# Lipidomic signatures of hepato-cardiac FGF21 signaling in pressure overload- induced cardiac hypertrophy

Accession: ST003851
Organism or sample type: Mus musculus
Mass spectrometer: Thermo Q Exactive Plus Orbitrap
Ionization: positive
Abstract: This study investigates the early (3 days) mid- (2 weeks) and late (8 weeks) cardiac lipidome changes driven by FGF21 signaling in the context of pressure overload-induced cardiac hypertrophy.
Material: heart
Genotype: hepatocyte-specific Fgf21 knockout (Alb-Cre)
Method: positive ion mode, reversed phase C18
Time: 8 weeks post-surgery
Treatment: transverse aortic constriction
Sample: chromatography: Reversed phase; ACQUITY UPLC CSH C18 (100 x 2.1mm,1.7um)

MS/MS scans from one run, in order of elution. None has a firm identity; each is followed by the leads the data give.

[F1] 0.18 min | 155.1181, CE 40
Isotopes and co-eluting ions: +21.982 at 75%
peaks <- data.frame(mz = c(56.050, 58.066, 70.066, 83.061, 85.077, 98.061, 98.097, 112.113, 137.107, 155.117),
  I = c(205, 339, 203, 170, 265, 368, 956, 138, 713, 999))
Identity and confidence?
Ion C8H15N2O+, likely [M+H]+ of C8H14N2O; structure open. Estimated probability 0.82.
Annotated peaks: 56.050 = C3H6N+ loss of C5H9NO; 58.066 = C3H8N+ loss of C5H7NO; 70.066 = C4H8N+ loss of C4H7NO; 83.061 = C4H7N2+ loss of C4H8O; 85.077 = C4H9N2+ loss of C4H6O; 98.061 = C5H8NO+ loss of C3H7N; 98.097 = C6H12N+ loss of C2H3NO; 112.113 = C7H14N+ loss of HNCO; 137.107 = C8H13N2+ loss of H2O; 155.117 = precursor

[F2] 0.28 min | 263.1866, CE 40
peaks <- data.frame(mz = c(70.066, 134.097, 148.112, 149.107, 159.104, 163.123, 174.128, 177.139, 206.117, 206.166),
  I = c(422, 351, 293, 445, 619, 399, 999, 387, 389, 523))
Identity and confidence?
Low-mass fragments fit 70.066 C4H8N+. Possible markers: 70.066 (proline immonium). The spectrum may be mixed.

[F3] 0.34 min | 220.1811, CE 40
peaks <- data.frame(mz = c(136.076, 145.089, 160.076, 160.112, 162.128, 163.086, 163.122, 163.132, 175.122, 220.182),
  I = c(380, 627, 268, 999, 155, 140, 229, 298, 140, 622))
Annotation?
Composition C13H22N3+; not identified further. This ion alone may not settle the call. The spectrum may be mixed.

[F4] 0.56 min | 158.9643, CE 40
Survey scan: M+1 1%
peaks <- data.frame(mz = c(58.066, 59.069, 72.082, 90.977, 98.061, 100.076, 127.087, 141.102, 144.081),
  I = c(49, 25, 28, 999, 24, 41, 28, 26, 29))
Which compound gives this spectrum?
Reads as inorganic or metal-containing ion. Estimated probability 0.80.

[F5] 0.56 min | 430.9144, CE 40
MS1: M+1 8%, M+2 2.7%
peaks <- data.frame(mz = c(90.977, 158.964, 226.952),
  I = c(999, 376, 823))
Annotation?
Reads as inorganic or metal-containing ion. Estimated probability 0.80.

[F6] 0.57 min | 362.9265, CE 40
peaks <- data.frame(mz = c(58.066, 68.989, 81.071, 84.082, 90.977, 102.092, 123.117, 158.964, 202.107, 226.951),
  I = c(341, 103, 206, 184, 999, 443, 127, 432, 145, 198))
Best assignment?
Low-mass fragments fit 123.117 C9H15+, 102.092 C5H12NO+, 84.082 C5H10N+, 81.071 C6H9+. Possible markers: 84.082 (lysine or pipecolate immonium). The spectrum may be mixed.

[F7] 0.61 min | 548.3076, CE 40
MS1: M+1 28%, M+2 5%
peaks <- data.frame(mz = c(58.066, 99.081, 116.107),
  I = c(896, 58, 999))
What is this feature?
Low-mass fragments fit 116.107 C6H14NO+, 99.081 C6H11O+.

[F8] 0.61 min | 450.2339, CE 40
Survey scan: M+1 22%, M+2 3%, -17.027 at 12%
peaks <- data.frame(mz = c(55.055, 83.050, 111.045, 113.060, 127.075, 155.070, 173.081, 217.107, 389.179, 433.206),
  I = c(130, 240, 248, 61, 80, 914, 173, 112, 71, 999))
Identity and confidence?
Composition C20H36NO10+; not identified further. Estimated probability 0.99.
Annotated peaks: 55.055 = C4H7+; 83.050 = C5H7O+; 111.045 = C6H7O2+; 113.060 = C6H9O2+; 127.075 = C7H11O2+; 155.070 = C8H11O3+; 173.081 = C8H13O4+

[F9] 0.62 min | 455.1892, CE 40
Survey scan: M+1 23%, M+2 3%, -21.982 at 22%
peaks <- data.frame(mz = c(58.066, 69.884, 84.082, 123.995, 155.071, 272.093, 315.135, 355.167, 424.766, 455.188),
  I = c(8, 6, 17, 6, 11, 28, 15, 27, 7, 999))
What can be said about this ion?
Low-mass fragments fit 155.071 C8H11O3+, 84.082 C5H10N+. Possible markers: 84.082 (lysine or pipecolate immonium).

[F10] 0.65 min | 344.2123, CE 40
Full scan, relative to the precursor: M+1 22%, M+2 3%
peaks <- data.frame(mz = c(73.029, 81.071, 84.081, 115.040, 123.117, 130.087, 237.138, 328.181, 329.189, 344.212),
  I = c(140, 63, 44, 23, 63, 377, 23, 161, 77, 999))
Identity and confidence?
Low-mass fragments fit 123.117 C9H15+, 115.040 C5H7O3+, 84.081 C5H10N+, 81.071 C6H9+, 73.029 C3H5O2+.

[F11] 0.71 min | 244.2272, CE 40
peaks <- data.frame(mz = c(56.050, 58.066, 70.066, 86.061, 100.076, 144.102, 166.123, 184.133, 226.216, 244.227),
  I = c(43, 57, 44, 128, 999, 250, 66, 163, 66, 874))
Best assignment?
Ranked ion formulas (unconfirmed): C14H30NO2+ 0.81. If right, neutral C14H29NO2, [M+H]+. Assuming C14H30NO2+: assigned ions: 144.102 C7H14NO2+, 100.076 C5H10NO+, 86.061 C4H8NO+, 70.066 C4H8N+, 58.066 C3H8N+, 56.050 C3H6N+. The spectrum may be mixed.

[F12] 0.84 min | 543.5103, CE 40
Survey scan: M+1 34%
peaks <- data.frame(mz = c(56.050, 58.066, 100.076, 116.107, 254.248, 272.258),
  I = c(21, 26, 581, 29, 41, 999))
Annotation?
Composition C32H67N2O4+; not identified further.

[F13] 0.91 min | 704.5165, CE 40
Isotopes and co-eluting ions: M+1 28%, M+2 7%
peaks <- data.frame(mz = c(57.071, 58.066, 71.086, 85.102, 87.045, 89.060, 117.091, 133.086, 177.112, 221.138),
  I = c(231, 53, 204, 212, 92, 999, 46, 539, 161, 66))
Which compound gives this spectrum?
Tentatively CCCCCCCCCCOCCOCCOCCOCCOCCOCCOCCOCCOCCOCCOCCOCCO or a related isomer (C34H70O13, [M+NH4]+). Class: Organooxygen compounds. Estimated probability 0.52.
Annotated peaks: 57.071 = C4H9+; 71.086 = C5H11+; 85.102 = C6H13+; 87.045 = C4H7O2+; 89.060 = C4H9O2+; 117.091 = C6H13O2+; 133.086 = C6H13O3+
Candidates for C34H70O13 [M+NH4]+, with the chance of each: 34% CCCCCCCCCCOCCOCCOCCOCCOCCOCCOCCOCCOCCOCCOCCOCCO; 66% none of these

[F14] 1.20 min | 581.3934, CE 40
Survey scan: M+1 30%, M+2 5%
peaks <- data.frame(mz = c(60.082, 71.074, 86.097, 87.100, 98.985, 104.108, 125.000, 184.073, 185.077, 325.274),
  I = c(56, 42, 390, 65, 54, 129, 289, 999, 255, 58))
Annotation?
Likely the lipid PC 20:1 (C28H54NO8P, [M+NH4]+). Estimated probability 0.83.
Annotated peaks: 60.082 = C3H10N+; 86.097 = C5H12N+; 98.985 = H4O4P+; 104.108 = C5H14NO+; 125.000 = C2H6O4P+; 184.073 = C5H15NO4P+

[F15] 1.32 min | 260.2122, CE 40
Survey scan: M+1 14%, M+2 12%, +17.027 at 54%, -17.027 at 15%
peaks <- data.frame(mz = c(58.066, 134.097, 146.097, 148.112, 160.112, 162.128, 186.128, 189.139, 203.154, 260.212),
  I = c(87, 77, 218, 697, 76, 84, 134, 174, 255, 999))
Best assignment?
Tentative composition C16H26N3+. This ion alone may not settle the call. Estimated probability 0.89.
Annotated peaks: 58.066 = C3H8N+; 146.097 = C10H12N+; 148.112 = C10H14N+; 160.112 = C11H14N+; 162.128 = C11H16N+ loss of C5H10N2; 189.139 = C12H17N2+ loss of C4H9N; 260.212 = precursor
